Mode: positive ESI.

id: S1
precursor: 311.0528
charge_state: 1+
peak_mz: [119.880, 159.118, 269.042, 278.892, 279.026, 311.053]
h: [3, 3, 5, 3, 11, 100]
assignment: [null, null, "C13H10NaO5+", null, "C14H8NaO5+", "C15H12NaO6+ precursor"]
ID: Ion C15H12NaO6+, likely [M+Na]+ of C15H12O6; structure open. Retention 426 s.

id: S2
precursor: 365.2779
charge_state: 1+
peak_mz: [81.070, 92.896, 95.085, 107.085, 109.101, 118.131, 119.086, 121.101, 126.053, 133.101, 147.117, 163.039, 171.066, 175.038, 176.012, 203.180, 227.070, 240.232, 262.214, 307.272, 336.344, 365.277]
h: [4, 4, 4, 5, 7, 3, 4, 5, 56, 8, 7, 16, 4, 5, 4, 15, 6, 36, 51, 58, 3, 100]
assignment: ["C6H9+", null, "C7H11+", "C8H11+", "C8H13+", null, "C9H11+", "C9H13+", "C4H9NNaO2+", "C10H13+", "C11H15+", null, null, null, null, null, null, "C15H30NO+", "C15H29NNaO+", "C17H36N2NaO+", null, "C19H38N2NaO3+ precursor"]
ID: [M+Na]+ of C19H38N2O3; probably Lauramidopropyl betaine, CCCCCCCCCCCC(=O)NCCC[N+](C)(C)CC(=O)[O-] or a near isomer. Retention 448 s.
Structure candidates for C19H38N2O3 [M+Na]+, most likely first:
- Lauramidopropyl betaine, CCCCCCCCCCCC(=O)NCCC[N+](C)(C)CC(=O)[O-] (89%)
- none of these (11%)

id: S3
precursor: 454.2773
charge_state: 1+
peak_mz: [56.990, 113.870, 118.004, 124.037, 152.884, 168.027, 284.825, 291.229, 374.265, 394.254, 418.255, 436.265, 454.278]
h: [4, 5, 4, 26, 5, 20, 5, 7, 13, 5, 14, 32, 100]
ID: The ion is C22H41NNaO7+. Retention 452 s.

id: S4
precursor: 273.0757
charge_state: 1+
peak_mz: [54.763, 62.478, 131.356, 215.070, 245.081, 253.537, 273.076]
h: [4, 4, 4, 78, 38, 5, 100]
assignment: [null, null, null, "C13H11O3+", "C14H13O4+", null, "C15H13O5+ precursor"]
ID: Ion C15H13O5+, likely [M+H]+ of C15H12O5; structure open. Likely class: Kavalactones. Retention 459 s.
Structure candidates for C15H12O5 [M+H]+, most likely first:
- COc1cc(C=Cc2ccc3c(c2)OCO3)oc(=O)c1 (18%)
- none of these (82%)

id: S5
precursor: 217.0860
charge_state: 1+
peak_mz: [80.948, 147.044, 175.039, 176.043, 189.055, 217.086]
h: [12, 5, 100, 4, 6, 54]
assignment: [null, "C9H7O2+", "C10H7O3+", null, "C11H9O3+", "C13H13O3+ precursor"]
ID: Tentative composition C13H13O3+. Retention 488 s.

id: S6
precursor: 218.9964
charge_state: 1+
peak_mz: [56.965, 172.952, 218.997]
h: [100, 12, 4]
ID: Reads as inorganic or metal-containing ion. Retention 500 s.

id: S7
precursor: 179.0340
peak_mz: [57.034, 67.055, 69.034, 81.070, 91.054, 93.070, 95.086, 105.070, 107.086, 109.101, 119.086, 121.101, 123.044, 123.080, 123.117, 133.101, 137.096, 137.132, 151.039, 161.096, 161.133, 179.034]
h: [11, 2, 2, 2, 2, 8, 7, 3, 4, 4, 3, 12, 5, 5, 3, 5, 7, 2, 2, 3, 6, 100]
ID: Tentative composition C9H7O4+. Retention 588 s.

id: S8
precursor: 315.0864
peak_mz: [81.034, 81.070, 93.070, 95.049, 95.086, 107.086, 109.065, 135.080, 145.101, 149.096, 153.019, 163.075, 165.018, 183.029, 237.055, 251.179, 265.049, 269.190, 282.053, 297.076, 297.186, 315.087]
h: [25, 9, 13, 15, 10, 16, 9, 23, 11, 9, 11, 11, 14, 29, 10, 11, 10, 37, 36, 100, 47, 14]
assignment: ["C5H5O+", "C6H9+", "C7H9+", "C6H7O+", null, null, "C7H9O+", "C9H11O+", null, null, "C7H5O4+", "C10H11O2+", "C8H5O4+", "C8H7O5+", "C15H9O3+", null, "C16H9O4+", null, "C16H10O5+•", "C17H13O5+", null, "C17H15O6+ precursor"]
ID: Ion C17H15O6+, likely [M+H]+ of C17H14O6; structure open. Retention 589 s.

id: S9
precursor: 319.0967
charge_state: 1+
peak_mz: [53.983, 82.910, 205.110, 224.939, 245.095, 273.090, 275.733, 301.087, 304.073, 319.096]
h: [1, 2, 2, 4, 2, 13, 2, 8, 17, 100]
assignment: [null, null, null, null, null, "C19H13O2+", null, "C20H13O3+", "C19H12O4+•", "C20H15O4+ precursor"]
ID: Ion C20H15O4+, likely [M+H]+ of C20H14O4; structure open. Retention 685 s.

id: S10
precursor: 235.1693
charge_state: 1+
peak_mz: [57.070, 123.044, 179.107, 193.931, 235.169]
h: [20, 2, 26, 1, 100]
assignment: ["C4H9+ (*C(C)(C)C)", "C7H7O2+", "C11H15O2+ (*c1cc(C=O)cc(C(C)(C)C)c1O)", null, "C15H23O2+ precursor"]
ID: [M+H]+ of C15H22O2, probably 3,5-Ditert-butyl-4-hydroxybenzaldehyde, CC(C)(C)c1cc(C=O)cc(C(C)(C)C)c1O. Retention 704 s.
Structure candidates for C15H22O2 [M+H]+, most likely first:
- 3,5-Ditert-butyl-4-hydroxybenzaldehyde, CC(C)(C)c1cc(C=O)cc(C(C)(C)C)c1O (88%)
- 3,5-Di-tert-butylsalicylaldehyde, CC(C)(C)c1cc(C=O)c(O)c(C(C)(C)C)c1 (6%)
- none of these (6%)

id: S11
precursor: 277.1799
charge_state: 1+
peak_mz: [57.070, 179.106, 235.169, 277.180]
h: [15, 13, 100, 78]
assignment: ["C4H9+", "C11H15O2+", "C15H23O2+", "C17H25O3+ precursor"]
ID: [M+H]+ of C17H24O3; a weak lead is (2,6-ditert-butyl-4-formylphenyl) acetate, CC(=O)Oc1c(C(C)(C)C)cc(C=O)cc1C(C)(C)C or something close to it. Retention 750 s.
Structure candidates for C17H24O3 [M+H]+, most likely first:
- (2,6-ditert-butyl-4-formylphenyl) acetate, CC(=O)Oc1c(C(C)(C)C)cc(C=O)cc1C(C)(C)C (38%)
- (2,4-ditert-butyl-6-formylphenyl) acetate, CC(=O)Oc1c(C=O)cc(C(C)(C)C)cc1C(C)(C)C (5%)
- (3,6-ditert-butyl-2-formylphenyl) acetate, CC(=O)Oc1c(C(C)(C)C)ccc(C(C)(C)C)c1C=O (3%)
- CC(=O)OC=C1C=C(C(C)(C)C)C(=O)C(C(C)(C)C)=C1 (3%)
- none of these (51%)

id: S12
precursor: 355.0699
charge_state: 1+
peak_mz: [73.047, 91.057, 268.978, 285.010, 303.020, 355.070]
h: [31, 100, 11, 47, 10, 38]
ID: Reads as siloxane background ion. Retention 803 s.

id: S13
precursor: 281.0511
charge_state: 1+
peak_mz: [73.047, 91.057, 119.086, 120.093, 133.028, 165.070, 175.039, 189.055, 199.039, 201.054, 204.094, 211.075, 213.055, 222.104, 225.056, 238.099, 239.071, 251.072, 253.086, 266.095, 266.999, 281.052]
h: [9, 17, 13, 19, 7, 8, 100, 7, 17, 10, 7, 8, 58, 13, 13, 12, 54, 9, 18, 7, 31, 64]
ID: No confident match or formula. Retention 804 s.

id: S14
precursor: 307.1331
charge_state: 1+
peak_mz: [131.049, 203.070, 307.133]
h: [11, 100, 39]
assignment: ["C9H7O+", "C12H11O3+", "C20H19O3+ precursor"]
ID: [M+H]+ of C20H18O3; probably lonchocarpin, CC1(C)C=Cc2c(ccc(C(=O)C=Cc3ccccc3)c2O)O1 or a near isomer. Likely class: Linear 1,3-diarylpropanoids. Retention 945 s.
Structure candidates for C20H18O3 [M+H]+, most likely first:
- lonchocarpin, CC1(C)C=Cc2c(ccc(C(=O)C=Cc3ccccc3)c2O)O1 (13%)
- none of these (87%)

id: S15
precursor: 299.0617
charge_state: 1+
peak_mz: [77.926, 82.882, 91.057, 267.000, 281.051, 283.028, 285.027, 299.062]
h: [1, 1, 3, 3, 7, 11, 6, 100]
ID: Reads as metal adduct ion. Retention 952 s.

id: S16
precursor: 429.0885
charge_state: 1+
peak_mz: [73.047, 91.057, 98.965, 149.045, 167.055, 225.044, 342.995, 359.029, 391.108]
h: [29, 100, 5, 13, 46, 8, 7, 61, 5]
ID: Reads as siloxane background ion. Retention 952 s.

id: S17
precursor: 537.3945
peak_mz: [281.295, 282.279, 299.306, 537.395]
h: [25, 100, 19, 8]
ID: Formula candidates: C27H57N2O6S+ (75% of fragment height). Retention 1131 s.

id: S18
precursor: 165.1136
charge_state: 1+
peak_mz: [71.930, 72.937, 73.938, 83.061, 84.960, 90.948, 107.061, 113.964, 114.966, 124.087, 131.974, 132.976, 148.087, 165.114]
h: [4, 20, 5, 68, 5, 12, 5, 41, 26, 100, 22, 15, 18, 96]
assignment: [null, null, null, "C4H7N2+", null, null, "C6H7N2+", null, null, "C6H10N3+", null, null, "C8H10N3+", "C8H13N4+ precursor"]
ID: Tentative composition C8H13N4+. Retention 1162 s.

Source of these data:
Mass spectrometer: Q Exactive
Preparation in this study: Pooled natural product library plates 8, 10, 18, 20 and 28 analysed by LC-MS/MS on a Q Exactive with varying in-source fragmentation energies and ddMS2 collision energies.
Method: ddMS2 collision energy 20 eV with in-source fragmentation
Material: NIH natural products library pooled plates 8, 10, 18, 20, 28
Run type: standard
Dataset: IIN - Benchmarking dataset - NIH Natural Products - Dilutions and in-source fragmentation experiments
